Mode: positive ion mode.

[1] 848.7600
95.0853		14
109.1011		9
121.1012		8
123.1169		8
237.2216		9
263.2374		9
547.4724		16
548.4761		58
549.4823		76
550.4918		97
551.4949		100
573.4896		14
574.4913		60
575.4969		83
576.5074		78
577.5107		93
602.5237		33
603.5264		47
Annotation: Composition C53H100NO6+; not identified further. The selected precursor is its M+2 isotope peak. Observed at 1626 s.

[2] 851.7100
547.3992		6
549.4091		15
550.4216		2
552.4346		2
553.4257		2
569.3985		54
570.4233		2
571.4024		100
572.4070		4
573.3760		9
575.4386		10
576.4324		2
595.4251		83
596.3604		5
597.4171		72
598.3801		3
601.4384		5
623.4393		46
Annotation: Composition C53H96NaO6+; not identified further. This scan alone may not settle the call. Observed at 1628 s.

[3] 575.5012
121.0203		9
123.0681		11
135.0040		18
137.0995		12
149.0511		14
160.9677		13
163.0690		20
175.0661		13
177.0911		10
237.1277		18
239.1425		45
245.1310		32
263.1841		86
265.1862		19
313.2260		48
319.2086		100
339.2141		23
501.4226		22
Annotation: Composition C37H67O4+; not identified further. This scan alone may not settle the call. Some main peaks are unassigned, so the spectrum may be mixed. Observed at 1634 s.

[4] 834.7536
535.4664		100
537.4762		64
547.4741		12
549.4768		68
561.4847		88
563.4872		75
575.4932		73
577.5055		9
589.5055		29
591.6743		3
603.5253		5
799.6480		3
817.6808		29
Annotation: Composition C52H100NO6+; not identified further. This scan alone may not settle the call. Observed at 1641 s.

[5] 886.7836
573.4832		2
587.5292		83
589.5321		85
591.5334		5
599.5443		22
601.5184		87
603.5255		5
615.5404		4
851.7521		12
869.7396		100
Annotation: Composition C56H104NO6+; not identified further. Observed at 1643 s.

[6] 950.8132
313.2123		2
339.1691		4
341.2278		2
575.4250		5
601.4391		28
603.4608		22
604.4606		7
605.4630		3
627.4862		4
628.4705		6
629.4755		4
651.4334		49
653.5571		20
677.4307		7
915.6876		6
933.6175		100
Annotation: Tentative composition C61H108NO6+. Some main peaks are unassigned, so the spectrum may be mixed. Observed at 1646 s.

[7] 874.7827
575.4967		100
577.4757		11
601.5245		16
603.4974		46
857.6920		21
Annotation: Composition C55H104NO6+; not identified further. Some main peaks are unassigned, so the spectrum may be mixed. Observed at 1653 s.

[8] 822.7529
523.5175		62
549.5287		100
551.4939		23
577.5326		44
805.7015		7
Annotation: Tentative composition C51H100NO6+. This scan alone may not settle the call. Observed at 1653 s.

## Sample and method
Instrument: LTQ Velos ETD
Study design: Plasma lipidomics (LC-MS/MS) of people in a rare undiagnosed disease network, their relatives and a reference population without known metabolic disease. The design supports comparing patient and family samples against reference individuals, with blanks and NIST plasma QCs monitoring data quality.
Run type: pooled QC
Method: LC-MS/MS lipidomics positive mode
Dataset: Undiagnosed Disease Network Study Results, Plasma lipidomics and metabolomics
